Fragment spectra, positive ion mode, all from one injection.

{"id": "F1", "pepmass": 494.4936, "productMz": [100.113,102.127,103.131,217.125,322.347,340.358,395.202,420.329,421.242,431.396,441.330,459.338,476.352,477.299,477.356,477.421,494.491], "I": [50,11,5,3,100,57,4,21,4,6,5,22,58,7,7,9,94], "annotation": ["C6H14N+","C6H16N+","","","C22H44N+","C22H46NO+","","","","","","","","","","","C32H64NO2+ precursor"]}
Assignment: Ion formula probably C32H64NO2+. It comes off at 223 s.

{"id": "F2", "pepmass": 240.1348, "productMz": [84.044,84.085,85.040,89.061,97.040,100.036,127.086,133.085,139.047,139.090,142.086,149.018,149.032,153.097,155.119,156.070,157.097,157.132,159.117,164.080,180.972,180.978,195.125,198.093,198.122,198.158,223.113,240.135], "I": [2,5,27,5,3,2,48,4,3,7,2,5,2,2,5,3,3,6,2,3,4,3,7,9,8,4,5,100], "annotation": ["C4H6NO+","","C3H5N2O+","","C4H5N2O+","","C6H11N2O+","","","","C7H12NO2+ (loss of C4H6N2O)","","","","C8H15N2O+ (loss of C3H3NO2)","","C7H13N2O2+ (loss of C4H5NO)","","","","","","","","","","","C11H18N3O3+ precursor"]}
Assignment: Ion formula probably C11H18N3O3+. It comes off at 223 s.
Structure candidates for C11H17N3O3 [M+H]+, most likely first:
  COCc1cc(C(=O)N2CC(C)C(N)C2)no1 0.10
  something else 0.90

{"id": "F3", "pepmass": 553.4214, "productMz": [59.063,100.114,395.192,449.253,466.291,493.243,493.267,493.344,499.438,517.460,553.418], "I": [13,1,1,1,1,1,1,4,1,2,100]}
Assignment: Ion formula probably C31H57N2O6+. This ion alone may not settle the call. It comes off at 226 s.

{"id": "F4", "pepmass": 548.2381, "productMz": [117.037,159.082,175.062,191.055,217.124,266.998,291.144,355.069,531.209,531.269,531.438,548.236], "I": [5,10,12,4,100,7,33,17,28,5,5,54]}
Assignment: Precursor loses NH3 to 531.209. Tentative formulas, best first: C21H42NO13S+ (80% of fragment height). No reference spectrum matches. It comes off at 226 s.

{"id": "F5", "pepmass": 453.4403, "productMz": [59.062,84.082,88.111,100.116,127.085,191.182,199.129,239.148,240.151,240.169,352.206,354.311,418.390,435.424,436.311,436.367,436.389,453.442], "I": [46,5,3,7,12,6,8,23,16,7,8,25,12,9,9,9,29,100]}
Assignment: Composition C28H57N2O2+; not identified further. This ion alone may not settle the call. It comes off at 223 s.

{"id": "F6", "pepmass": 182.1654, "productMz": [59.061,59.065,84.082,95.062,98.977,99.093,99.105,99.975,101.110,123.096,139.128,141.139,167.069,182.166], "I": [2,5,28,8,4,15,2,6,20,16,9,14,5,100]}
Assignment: Ion formula probably C10H20N3+. It comes off at 225 s.

{"id": "F7", "pepmass": 412.4148, "productMz": [100.113,151.146,356.230,395.387,412.412], "I": [19,3,7,100,18], "annotation": ["C6H14N+","","","C26H51O2+ (loss of NH3)","C26H54NO2+ precursor"]}
Assignment: Ion C26H54NO2+, likely [M+H]+ of C26H53NO2; structure open. It comes off at 223 s.
Structure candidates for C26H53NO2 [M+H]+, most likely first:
  N-(1-hydroxyhexan-2-yl)icosanamide, CCCCCCCCCCCCCCCCCCCC(=O)NC(CO)CCCC 0.11
  2-aminoethyl tetracosanoate, CCCCCCCCCCCCCCCCCCCCCCCC(=O)OCCN 0.04
  CCCCCCCCCCCCCCCCCCCC(=O)NCCCCCCO (in silico) 0.04
  something else 0.81

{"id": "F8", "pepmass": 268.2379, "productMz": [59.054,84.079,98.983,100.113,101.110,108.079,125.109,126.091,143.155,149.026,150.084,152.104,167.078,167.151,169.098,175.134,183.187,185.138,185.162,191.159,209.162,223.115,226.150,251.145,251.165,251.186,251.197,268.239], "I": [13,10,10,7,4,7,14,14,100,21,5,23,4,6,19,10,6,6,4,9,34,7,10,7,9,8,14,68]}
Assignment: Low-mass fragments fit 143.155 C8H19N2+, 100.113 C6H14N+. No formula scored well. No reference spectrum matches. It comes off at 223 s.

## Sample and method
Run type: pooled QC
Method: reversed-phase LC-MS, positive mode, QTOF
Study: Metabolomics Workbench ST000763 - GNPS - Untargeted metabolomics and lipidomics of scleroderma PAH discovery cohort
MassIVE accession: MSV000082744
